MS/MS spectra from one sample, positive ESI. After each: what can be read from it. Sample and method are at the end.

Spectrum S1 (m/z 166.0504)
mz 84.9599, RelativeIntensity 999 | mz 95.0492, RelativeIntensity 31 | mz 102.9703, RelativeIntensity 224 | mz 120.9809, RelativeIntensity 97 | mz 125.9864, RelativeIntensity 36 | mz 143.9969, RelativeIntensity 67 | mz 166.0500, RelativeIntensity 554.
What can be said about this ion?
Reads as calcium adduct ion (CaC2H12N3O3+). Confidence 0.59. tR 3.5 min.

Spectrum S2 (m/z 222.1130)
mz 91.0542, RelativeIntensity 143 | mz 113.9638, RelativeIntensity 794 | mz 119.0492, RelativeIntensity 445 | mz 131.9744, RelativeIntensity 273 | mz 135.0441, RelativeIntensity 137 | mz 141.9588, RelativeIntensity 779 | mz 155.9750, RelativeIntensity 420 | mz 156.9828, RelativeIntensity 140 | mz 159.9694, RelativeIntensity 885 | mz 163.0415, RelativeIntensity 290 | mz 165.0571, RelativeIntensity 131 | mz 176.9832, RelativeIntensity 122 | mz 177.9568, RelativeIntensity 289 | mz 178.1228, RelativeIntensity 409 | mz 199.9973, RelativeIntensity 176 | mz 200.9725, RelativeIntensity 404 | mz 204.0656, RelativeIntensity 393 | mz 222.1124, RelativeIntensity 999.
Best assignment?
Ion formula C12H16NO3+; adduct and structure open. A better scan would help confirm this. Much of the strong signal is not assigned to this ion. tR 3.4 min.

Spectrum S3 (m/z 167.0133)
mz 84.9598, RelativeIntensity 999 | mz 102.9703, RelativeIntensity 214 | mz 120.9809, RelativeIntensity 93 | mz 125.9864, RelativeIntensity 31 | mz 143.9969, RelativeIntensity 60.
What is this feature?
Likely inorganic or metal-containing ion. Confidence 0.80. tR 3.5 min.

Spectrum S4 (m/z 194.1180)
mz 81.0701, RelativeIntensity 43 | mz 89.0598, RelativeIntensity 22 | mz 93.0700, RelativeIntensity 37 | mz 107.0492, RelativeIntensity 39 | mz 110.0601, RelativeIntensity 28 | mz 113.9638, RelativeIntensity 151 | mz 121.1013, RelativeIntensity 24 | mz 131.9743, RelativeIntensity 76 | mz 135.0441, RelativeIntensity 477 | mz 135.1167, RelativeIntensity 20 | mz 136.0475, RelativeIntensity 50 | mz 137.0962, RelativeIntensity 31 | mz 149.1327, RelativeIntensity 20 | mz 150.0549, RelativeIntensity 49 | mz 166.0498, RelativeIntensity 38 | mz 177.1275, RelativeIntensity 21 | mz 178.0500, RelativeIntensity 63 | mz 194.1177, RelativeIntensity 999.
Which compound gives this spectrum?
Ion C11H16NO2+, likely [M+H]+ of C11H15NO2; structure open. Confidence 0.71. tR 3.4 min.
Peak formulas, by exact mass: 194.1177 C11H16NO2+ precursor | 150.0549 C8H8NO2+ (C3H8 lost) | 137.0962 C9H13O+ (C2H3NO lost) | 135.1167 C10H15+ (CHNO2 lost) | 135.0441 C8H7O2+ (C3H9N lost) | 121.1013 C9H13+ (C2H3NO2 lost) | 110.0601 C6H8NO+ (C5H8O lost) | 107.0492 C7H7O+ (C4H9NO lost) | 93.0700 C7H9+ (C4H7NO2 lost) | 81.0701 C6H9+ (C5H7NO2 lost)

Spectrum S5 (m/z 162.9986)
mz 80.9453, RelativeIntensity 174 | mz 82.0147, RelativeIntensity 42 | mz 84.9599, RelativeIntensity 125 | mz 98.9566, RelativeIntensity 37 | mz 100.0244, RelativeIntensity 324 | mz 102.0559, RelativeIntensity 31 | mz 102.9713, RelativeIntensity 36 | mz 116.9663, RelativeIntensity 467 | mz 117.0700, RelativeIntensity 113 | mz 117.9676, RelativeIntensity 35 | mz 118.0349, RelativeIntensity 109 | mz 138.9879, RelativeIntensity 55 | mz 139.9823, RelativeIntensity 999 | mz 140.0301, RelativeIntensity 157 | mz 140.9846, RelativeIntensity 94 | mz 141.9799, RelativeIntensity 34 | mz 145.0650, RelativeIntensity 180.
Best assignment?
Likely inorganic or metal-containing ion. Confidence 0.80. tR 3.5 min.

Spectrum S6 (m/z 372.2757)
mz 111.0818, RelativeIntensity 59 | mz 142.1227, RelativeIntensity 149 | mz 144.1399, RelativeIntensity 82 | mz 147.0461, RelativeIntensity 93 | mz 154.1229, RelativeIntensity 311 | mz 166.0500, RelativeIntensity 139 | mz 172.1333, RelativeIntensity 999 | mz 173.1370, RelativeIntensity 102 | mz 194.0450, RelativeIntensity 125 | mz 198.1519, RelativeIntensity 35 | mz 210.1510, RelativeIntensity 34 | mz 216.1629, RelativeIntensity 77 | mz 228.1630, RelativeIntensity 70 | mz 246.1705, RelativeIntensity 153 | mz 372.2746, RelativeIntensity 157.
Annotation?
Ranked ion formulas (unconfirmed): C20H38NO5+ (score 0.48, explains 61%). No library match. tR 3.4 min.

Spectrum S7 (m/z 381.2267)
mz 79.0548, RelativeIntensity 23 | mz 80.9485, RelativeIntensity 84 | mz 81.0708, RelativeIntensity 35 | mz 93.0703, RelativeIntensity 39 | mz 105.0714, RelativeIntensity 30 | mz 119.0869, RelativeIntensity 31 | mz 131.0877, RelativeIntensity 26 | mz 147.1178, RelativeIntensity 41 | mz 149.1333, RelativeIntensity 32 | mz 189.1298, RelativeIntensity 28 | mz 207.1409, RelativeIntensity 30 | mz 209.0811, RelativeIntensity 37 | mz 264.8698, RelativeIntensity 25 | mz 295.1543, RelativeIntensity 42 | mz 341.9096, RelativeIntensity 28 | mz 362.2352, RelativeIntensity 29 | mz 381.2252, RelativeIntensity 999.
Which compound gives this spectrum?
Best ion formula, uncertain: C21H33O6+. A better scan would help confirm this. tR 3.4 min.

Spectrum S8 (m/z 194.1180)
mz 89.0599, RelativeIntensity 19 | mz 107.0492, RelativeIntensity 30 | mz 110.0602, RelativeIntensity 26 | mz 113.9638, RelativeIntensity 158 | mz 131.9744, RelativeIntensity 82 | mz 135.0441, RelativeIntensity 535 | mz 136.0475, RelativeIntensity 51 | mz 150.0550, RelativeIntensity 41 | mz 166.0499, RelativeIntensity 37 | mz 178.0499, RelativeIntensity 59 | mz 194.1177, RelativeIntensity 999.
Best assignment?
Best ion formula, uncertain: C11H16NO2+. Confidence 0.79. tR 3.5 min.
Peak formulas, by exact mass: 194.1177 C11H16NO2+ precursor | 150.0550 C8H8NO2+ (C3H8 lost) | 135.0441 C8H7O2+ (C3H9N lost) | 110.0602 C6H8NO+ (C5H8O lost) | 107.0492 C7H7O+ (C4H9NO lost)

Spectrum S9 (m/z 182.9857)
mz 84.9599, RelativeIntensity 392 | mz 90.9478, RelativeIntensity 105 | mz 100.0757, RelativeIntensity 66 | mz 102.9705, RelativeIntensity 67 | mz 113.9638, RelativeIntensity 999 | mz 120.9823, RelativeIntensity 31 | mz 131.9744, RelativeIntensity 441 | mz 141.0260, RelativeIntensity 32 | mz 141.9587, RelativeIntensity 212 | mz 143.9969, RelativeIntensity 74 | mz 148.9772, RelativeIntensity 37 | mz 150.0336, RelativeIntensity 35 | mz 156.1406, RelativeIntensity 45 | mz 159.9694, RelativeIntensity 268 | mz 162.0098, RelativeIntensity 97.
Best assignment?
Likely inorganic or metal-containing ion. Confidence 0.80. tR 3.5 min.

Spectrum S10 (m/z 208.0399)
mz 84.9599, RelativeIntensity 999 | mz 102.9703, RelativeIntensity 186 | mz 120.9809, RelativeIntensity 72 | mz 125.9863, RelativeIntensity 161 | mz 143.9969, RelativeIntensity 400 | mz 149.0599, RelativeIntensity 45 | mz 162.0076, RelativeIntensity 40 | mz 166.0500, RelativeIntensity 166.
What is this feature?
Reads as calcium adduct ion (CaC7H10N3O2+). A better scan would help confirm this. Confidence 0.75. tR 3.5 min.

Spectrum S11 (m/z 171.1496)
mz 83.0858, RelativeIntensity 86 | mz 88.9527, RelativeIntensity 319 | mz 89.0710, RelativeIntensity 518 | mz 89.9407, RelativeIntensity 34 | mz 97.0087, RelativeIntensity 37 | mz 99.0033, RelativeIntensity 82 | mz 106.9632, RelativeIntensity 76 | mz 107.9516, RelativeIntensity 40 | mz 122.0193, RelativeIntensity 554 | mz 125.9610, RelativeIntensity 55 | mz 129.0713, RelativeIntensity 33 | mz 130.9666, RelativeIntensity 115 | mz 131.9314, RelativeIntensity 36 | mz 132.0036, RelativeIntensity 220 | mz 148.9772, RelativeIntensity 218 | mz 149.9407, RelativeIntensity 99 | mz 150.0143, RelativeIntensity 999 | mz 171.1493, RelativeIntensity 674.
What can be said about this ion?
Best ion formula, uncertain: C9H19N2O+. The call may need more than this one scan. Much of the strong signal is not assigned to this ion. tR 3.4 min.

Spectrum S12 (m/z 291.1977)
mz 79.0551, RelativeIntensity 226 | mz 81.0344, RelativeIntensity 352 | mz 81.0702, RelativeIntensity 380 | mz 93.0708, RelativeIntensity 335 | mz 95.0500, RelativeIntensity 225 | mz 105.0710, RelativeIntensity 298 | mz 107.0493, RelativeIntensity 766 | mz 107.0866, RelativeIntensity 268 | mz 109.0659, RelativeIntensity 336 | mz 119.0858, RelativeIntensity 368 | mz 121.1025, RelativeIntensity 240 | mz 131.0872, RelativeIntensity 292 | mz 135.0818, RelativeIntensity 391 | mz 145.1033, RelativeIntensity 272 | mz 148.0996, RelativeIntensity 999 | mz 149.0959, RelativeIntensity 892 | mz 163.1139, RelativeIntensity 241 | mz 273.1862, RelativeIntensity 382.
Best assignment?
Mass differences fit H2O to 273.1862. By mass alone: 119.0858 C9H11+, 109.0659 C7H9O+, 107.0866 C8H11+, 105.0710 C8H9+, 95.0500 C6H7O+, 93.0708 C7H9+, 81.0702 C6H9+, 81.0344 C5H5O+, 79.0551 C6H7+. Formula: undetermined. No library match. tR 3.5 min.

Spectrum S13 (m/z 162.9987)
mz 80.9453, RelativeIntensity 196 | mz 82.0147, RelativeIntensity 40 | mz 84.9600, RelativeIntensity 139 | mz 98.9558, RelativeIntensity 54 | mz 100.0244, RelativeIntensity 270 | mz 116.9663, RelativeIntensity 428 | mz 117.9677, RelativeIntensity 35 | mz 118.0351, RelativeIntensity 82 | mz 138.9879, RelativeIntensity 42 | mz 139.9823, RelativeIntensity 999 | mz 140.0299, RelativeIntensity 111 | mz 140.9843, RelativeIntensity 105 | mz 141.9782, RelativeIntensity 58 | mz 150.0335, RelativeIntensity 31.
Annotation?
Likely inorganic or metal-containing ion. Confidence 0.80. tR 3.4 min.

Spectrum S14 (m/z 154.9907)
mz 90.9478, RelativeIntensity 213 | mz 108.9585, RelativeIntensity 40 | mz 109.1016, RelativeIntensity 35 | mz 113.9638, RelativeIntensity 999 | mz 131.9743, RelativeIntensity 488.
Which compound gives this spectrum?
Likely inorganic or metal-containing ion. Confidence 0.80. tR 3.4 min.

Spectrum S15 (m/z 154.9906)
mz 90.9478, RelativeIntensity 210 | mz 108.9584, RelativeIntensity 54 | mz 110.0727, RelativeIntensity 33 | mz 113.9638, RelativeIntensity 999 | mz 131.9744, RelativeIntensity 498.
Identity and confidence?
Likely inorganic or metal-containing ion. Confidence 0.80. tR 3.5 min.

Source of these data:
Source: Zea mays
Acquired on: Q-Exactive
Preparation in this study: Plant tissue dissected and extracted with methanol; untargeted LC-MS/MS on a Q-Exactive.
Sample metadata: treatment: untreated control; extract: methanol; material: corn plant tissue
Title: Corn-Bacillus Interaction V
